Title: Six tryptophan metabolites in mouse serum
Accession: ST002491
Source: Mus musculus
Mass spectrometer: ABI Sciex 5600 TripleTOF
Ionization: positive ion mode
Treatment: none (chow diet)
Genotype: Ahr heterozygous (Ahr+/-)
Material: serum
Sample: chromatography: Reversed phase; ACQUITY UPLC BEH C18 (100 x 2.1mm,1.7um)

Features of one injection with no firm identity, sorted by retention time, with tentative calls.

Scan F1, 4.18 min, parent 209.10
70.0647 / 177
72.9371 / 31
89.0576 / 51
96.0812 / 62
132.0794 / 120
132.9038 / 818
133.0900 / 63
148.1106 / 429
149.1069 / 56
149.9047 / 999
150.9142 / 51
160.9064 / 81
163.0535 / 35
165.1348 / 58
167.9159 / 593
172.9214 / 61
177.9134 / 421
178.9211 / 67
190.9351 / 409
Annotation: Likely inorganic or metal-containing ion. This scan alone may not settle the call. Estimated probability 0.78.

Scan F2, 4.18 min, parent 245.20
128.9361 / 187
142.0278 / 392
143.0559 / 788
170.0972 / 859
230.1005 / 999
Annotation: Likely inorganic or metal-containing ion. This scan alone may not settle the call. Estimated probability 0.78.

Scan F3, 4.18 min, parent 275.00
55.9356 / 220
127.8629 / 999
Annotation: Likely inorganic or metal-containing ion. This scan alone may not settle the call. Estimated probability 0.78.

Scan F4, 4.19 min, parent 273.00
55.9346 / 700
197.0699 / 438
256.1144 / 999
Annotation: Likely inorganic or metal-containing ion. This scan alone may not settle the call. Estimated probability 0.78.

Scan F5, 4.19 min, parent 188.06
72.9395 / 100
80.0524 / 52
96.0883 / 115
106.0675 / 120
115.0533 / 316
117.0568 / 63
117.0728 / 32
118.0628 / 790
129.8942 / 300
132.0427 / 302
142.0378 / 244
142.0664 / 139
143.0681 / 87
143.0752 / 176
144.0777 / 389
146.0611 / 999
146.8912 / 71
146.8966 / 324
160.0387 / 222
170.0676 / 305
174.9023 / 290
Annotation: Likely inorganic or metal-containing ion. This scan alone may not settle the call. Estimated probability 0.78.

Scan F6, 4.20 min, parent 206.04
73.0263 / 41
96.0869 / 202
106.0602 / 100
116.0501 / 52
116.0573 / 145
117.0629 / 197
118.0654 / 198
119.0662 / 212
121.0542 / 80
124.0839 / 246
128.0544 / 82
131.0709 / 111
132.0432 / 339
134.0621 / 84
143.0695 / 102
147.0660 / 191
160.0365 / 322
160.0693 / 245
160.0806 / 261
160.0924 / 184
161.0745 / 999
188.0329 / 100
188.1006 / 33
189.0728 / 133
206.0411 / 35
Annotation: Likely siloxane background ion. This scan alone may not settle the call. Estimated probability 0.93.

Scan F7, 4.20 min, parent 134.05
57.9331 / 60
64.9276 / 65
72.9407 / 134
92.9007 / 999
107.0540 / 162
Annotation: Likely inorganic or metal-containing ion. Estimated probability 0.80.

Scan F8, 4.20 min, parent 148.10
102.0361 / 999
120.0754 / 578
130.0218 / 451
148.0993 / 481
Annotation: Likely inorganic or metal-containing ion. This scan alone may not settle the call. Estimated probability 0.73.

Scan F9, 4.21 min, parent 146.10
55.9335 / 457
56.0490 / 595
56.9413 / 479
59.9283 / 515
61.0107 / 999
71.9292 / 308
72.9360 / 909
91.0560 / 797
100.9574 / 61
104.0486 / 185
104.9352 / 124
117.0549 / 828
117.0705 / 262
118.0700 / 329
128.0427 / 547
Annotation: Likely inorganic or metal-containing ion. This scan alone may not settle the call. Estimated probability 0.78.

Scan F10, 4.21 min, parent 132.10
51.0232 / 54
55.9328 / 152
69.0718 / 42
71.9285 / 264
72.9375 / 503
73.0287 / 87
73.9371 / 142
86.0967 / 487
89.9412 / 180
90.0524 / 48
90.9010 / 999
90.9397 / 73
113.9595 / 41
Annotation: No annotation. The spectrum may be mixed.

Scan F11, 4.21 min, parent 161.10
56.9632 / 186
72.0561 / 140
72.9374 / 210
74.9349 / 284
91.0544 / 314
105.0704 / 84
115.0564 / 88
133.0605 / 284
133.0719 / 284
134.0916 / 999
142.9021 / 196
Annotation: Likely inorganic or metal-containing ion. This scan alone may not settle the call. Estimated probability 0.78.

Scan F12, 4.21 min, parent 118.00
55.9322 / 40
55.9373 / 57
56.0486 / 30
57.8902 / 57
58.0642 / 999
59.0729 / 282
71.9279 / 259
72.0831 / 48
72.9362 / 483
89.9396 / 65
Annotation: Likely inorganic or metal-containing ion. This scan alone may not settle the call. Estimated probability 0.78.

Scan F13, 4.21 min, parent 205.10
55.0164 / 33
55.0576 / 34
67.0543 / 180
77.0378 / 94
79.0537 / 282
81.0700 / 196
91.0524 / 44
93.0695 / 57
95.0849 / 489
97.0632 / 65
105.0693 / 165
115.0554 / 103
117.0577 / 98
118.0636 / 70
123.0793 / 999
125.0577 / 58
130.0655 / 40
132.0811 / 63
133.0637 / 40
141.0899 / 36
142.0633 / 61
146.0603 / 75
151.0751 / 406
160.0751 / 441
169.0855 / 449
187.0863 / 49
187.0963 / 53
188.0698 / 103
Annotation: Fragments with one fitting formula: 81.0700 C6H9+, 67.0543 C5H7+.

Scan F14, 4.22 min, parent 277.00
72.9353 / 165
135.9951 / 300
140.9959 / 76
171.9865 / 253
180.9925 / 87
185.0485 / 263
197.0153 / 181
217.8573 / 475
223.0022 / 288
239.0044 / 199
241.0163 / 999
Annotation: Likely inorganic or metal-containing ion. This scan alone may not settle the call. Estimated probability 0.78.

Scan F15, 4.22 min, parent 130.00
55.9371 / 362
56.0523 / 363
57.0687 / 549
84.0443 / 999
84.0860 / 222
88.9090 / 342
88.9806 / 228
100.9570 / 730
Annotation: Likely inorganic or metal-containing ion. This scan alone may not settle the call. Estimated probability 0.78.

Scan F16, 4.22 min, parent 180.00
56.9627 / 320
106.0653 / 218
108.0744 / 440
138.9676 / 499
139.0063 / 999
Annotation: Likely inorganic or metal-containing ion. This scan alone may not settle the call. Estimated probability 0.78.

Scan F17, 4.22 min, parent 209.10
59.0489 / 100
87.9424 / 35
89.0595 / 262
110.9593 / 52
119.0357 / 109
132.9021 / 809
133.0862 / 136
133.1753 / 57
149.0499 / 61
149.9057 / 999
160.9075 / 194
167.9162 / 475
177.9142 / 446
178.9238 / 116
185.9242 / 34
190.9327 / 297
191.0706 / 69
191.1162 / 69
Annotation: Likely inorganic or metal-containing ion. Estimated probability 0.80.

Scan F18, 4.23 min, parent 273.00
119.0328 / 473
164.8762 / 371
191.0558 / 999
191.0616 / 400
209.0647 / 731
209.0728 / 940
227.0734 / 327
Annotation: Likely inorganic or metal-containing ion. This scan alone may not settle the call. Estimated probability 0.78.

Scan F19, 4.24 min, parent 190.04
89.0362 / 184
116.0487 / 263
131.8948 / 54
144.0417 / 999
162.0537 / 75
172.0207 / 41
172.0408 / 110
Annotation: Likely inorganic or metal-containing ion. This scan alone may not settle the call. Estimated probability 0.78.
